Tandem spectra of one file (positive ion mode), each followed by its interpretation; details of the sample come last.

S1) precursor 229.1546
> 56.965[5%]
> 58.065[4%] C3H8N+
> 60.081[6%] C3H10N+
> 67.054[10%] C5H7+
> 69.070[6%] C5H9+
> 70.065[46%] C4H8N+
> 80.945[4%]
> 81.070[4%] C6H9+
> 86.096[31%] C5H12N+
> 95.086[3%] C7H11+
> 109.101[10%] C8H13+
> 116.071[43%] C5H10NO2+
> 116.966[7%]
> 131.001[3%]
> 136.931[19%]
> 142.086[22%] C7H12NO2+
> 142.982[9%]
> 149.013[3%]
> 154.942[31%]
> 154.982[20%]
> 168.998[7%]
> 172.952[27%]
> 180.998[4%]
> 187.917[4%]
> 199.008[11%]
> 209.060[5%]
> 211.009[5%]
> 229.155[100%] C11H21N2O3+ precursor
-> Ion C11H21N2O3+, likely [M+H]+ of C11H20N2O3; structure open. Confidence 0.80. Retention 0.7 min.
Candidates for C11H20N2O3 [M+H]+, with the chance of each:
- Leucylproline, CC(C)CC(N)C(=O)N1CCCC1C(=O)O: 15%
- H-Ile-Pro-OH, CCC(C)C(N)C(=O)N1CCCC1C(=O)O: 15%
- 1-[(2S)-2-aminohexanoyl]pyrrolidine-2-carboxylic acid, CCCCC(N)C(=O)N1CCCC1C(=O)O: 3%
- none of these: 67%

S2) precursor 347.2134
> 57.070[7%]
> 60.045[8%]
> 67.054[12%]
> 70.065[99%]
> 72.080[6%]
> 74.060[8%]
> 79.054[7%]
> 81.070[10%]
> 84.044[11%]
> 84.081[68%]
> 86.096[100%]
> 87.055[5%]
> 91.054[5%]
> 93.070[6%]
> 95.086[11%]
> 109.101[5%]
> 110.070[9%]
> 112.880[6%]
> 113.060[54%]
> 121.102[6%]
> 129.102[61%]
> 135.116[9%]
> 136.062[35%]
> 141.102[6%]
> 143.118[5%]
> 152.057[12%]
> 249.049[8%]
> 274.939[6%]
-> Fragments with one fitting formula: 143.118 C7H15N2O+, 141.102 C7H13N2O+, 136.062 C5H6N5+, 135.116 C10H15+, 129.102 C6H13N2O+, 121.102 C9H13+, 113.060 C6H9O2+, 109.101 C8H13+, 95.086 C7H11+, 93.070 C7H9+, 87.055 C3H7N2O+, 86.096 C5H12N+, 84.081 C5H10N+, 84.044 C4H6NO+, 81.070 C6H9+, 79.054 C6H7+, 74.060 C3H8NO+, 72.080 C4H10N+, 70.065 C4H8N+, 67.054 C5H7+, 60.045 C2H6NO+, 57.070 C4H9+. Often a marker: 136.062 (protonated adenine), 86.096 (leucine or isoleucine immonium), 84.081 (lysine or pipecolate immonium); isomers are possible. Retention 0.7 min.

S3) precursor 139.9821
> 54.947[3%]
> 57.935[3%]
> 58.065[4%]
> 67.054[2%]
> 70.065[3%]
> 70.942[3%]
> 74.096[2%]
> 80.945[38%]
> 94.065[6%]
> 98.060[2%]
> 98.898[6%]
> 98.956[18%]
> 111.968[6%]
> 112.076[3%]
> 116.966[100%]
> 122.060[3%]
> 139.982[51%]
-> Likely inorganic or metal-containing ion. Confidence 0.80. Retention 0.7 min.

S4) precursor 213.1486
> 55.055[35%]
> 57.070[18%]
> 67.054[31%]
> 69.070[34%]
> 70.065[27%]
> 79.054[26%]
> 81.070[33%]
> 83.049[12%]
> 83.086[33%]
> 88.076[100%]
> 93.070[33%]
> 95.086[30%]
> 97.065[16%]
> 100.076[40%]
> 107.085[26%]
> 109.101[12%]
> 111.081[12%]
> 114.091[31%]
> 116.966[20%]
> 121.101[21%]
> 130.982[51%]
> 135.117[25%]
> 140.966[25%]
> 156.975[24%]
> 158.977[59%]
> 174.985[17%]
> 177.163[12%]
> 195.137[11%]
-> Mass differences fit H2O to 195.137. Fragments with one fitting formula: 135.117 C10H15+, 121.101 C9H13+, 111.081 C7H11O+, 109.101 C8H13+, 107.085 C8H11+, 97.065 C6H9O+, 95.086 C7H11+, 93.070 C7H9+, 83.086 C6H11+, 83.049 C5H7O+, 81.070 C6H9+, 79.054 C6H7+, 69.070 C5H9+, 67.054 C5H7+, 57.070 C4H9+, 55.055 C4H7+. Retention 0.7 min.

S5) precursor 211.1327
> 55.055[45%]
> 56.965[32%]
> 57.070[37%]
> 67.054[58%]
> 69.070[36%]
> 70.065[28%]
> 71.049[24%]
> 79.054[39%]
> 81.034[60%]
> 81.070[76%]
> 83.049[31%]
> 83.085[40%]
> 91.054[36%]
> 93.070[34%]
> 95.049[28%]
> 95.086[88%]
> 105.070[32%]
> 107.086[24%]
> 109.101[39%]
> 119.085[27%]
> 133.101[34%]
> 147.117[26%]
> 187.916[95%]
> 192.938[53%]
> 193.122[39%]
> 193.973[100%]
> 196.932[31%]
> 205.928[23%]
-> Mass differences fit H2O to 193.122, CH2O2 + H2O to 147.117. Fragments with one fitting formula: 147.117 C11H15+, 133.101 C10H13+, 119.085 C9H11+, 109.101 C8H13+, 107.086 C8H11+, 105.070 C8H9+, 95.086 C7H11+, 95.049 C6H7O+, 93.070 C7H9+, 91.054 C7H7+, 83.085 C6H11+, 83.049 C5H7O+, 81.070 C6H9+, 81.034 C5H5O+, 79.054 C6H7+, 71.049 C4H7O+, 69.070 C5H9+, 67.054 C5H7+, 57.070 C4H9+, 55.055 C4H7+. Often a marker: 91.054 (benzyl or tropylium); isomers are possible. Retention 0.7 min.

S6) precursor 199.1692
> 55.055[24%] C4H7+
> 57.034[8%] C3H5O+
> 57.070[9%] C4H9+
> 67.054[15%] C5H7+
> 69.070[29%] C5H9+
> 71.049[8%] C4H7O+
> 74.096[43%]
> 79.054[17%] C6H7+
> 81.070[19%] C6H9+
> 83.049[12%] C5H7O+
> 83.085[20%] C6H11+
> 93.070[25%] C7H9+
> 95.085[11%] C7H11+
> 97.065[12%] C6H9O+
> 97.101[9%] C7H13+
> 100.076[100%]
> 106.992[11%]
> 107.085[14%] C8H11+
> 111.080[8%] C7H11O+
> 116.966[14%]
> 121.101[16%] C9H13+
> 125.002[9%]
> 130.982[9%]
> 135.117[11%] C10H15+
> 142.982[10%]
> 144.997[13%]
> 163.148[8%] C12H19+
> 170.976[8%]
-> Ion C12H23O2+, likely [M+H]+ of C12H22O2; structure open. Confidence 0.88. Retention 0.7 min.

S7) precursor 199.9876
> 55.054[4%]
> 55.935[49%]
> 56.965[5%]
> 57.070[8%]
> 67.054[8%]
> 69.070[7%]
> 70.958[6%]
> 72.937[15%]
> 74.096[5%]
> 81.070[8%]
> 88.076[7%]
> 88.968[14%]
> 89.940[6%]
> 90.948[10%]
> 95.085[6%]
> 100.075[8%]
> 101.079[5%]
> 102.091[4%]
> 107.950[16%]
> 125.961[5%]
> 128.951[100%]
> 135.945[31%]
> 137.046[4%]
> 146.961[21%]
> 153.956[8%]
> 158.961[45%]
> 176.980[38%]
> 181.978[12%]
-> Likely inorganic or metal-containing ion. Confidence 0.80. Retention 0.7 min.

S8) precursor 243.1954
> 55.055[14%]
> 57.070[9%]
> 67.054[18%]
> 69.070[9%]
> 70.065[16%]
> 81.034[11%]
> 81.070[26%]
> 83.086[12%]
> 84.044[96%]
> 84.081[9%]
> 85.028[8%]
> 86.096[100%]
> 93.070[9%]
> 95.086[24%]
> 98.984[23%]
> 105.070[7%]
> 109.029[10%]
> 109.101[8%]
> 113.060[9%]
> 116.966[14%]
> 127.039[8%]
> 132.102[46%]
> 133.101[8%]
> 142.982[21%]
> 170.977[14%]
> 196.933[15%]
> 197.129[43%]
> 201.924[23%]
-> Fragments with one fitting formula: 113.060 C6H9O2+, 109.101 C8H13+, 95.086 C7H11+, 85.028 C4H5O2+, 83.086 C6H11+, 81.070 C6H9+, 69.070 C5H9+, 67.054 C5H7+, 57.070 C4H9+, 55.055 C4H7+. Retention 0.8 min.

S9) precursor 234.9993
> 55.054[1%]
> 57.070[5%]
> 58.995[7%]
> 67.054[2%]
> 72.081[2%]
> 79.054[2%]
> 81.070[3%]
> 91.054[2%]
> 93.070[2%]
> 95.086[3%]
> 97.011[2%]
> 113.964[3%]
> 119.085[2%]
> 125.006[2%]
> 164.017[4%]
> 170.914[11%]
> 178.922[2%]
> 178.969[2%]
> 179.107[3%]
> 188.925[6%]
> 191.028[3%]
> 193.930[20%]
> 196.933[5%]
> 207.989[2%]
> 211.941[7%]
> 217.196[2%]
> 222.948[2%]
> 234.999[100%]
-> Ion C10H7N2OS2+, likely [M+H]+ of C10H6N2OS2; structure open. Retention 0.8 min.

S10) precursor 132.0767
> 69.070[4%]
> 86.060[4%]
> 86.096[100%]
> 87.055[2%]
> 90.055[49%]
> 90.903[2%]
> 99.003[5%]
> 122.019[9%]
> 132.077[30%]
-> Ion formula C4H10N3O2+; adduct and structure open. Much of the strong signal is not assigned to this ion. Retention 0.8 min.

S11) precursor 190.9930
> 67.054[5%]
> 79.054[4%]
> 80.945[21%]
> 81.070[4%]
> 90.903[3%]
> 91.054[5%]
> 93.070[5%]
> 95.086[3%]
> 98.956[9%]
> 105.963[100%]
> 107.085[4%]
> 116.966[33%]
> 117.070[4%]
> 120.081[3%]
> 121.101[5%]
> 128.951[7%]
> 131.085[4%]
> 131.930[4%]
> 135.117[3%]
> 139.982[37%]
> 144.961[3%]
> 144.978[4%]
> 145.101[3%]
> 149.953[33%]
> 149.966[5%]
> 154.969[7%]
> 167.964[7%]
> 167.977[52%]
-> Likely inorganic or metal-containing ion. Confidence 0.80. Retention 0.8 min.

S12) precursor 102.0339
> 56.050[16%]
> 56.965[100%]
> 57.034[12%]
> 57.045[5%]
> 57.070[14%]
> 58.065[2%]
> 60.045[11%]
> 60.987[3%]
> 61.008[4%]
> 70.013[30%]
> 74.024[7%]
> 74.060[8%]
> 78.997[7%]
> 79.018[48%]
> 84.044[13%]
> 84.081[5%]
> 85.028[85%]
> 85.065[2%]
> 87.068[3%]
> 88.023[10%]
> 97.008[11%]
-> Unknown. Retention 0.8 min.

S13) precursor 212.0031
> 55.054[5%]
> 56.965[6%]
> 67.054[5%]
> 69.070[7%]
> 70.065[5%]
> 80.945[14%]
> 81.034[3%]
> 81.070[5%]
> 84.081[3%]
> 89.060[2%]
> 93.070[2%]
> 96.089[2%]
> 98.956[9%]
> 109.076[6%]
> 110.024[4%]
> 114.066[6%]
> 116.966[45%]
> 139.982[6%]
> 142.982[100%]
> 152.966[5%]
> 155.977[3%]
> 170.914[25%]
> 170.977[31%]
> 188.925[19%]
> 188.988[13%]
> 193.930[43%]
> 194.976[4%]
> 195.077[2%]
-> Likely inorganic or metal-containing ion. This scan alone may not settle the call. Confidence 0.78. Retention 0.8 min.

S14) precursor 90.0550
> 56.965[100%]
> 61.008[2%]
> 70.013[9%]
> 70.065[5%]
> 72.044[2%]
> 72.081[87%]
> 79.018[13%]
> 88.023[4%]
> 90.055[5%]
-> Ion formula C3H8NO2+; adduct and structure open. Possibly formed in the source. Much of the strong signal is not assigned to this ion. Retention 0.8 min.

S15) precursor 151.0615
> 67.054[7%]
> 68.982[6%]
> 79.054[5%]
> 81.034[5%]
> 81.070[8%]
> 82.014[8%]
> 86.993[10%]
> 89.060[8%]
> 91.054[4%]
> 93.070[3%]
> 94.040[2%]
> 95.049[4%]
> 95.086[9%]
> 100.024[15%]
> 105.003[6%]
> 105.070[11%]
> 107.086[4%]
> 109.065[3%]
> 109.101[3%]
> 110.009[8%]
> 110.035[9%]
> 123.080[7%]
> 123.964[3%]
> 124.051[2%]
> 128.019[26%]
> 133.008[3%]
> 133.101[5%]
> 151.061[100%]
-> Ion formula C6H7N4O+; adduct and structure open. Retention 0.8 min.

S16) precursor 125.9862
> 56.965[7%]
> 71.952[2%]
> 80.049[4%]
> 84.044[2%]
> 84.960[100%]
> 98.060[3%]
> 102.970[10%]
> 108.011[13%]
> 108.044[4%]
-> Probably not a sample metabolite as such: calcium adduct ion, CaC3H4NO2+. Confidence 0.65. Retention 0.8 min.

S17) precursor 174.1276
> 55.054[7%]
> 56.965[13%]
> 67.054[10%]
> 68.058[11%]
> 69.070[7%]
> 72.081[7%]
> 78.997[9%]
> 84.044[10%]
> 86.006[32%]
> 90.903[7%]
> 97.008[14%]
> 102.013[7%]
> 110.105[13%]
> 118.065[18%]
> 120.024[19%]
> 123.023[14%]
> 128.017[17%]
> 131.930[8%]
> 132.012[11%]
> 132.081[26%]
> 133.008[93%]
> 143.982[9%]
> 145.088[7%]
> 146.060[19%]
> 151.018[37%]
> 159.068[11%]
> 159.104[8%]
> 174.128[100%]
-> Best ion formula, uncertain: C12H16N+. Much of the strong signal is not assigned to this ion. Retention 0.8 min.

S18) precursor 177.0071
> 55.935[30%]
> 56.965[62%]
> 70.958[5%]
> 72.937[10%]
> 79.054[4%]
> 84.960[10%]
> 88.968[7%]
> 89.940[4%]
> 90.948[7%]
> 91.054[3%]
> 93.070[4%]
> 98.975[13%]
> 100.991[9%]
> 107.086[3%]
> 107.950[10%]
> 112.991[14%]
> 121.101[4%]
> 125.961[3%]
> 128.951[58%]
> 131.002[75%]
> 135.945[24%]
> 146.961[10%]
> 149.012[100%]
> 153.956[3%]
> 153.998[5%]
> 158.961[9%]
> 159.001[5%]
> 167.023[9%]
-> Likely inorganic or metal-containing ion. Confidence 0.80. Retention 0.9 min.

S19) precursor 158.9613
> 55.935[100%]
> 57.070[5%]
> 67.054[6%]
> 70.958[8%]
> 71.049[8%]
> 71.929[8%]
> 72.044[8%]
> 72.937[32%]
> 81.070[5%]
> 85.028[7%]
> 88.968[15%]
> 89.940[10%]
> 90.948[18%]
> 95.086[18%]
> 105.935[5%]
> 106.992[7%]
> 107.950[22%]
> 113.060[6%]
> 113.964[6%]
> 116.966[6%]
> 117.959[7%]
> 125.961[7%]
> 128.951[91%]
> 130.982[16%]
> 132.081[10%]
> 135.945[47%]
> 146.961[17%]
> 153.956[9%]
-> Likely inorganic or metal-containing ion. Confidence 0.80. Retention 0.9 min.

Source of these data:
Sample origin: Mus musculus
Mass spectrometer: Q Exactive
Preparation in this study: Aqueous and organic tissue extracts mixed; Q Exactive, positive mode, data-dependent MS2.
Sample metadata: extract: aqueous and organic extracts mixed; material: oesophagus tissue; method: Q Exactive, positive mode, ddMS2
Data set: Mice GIMap Oesophagus Positive
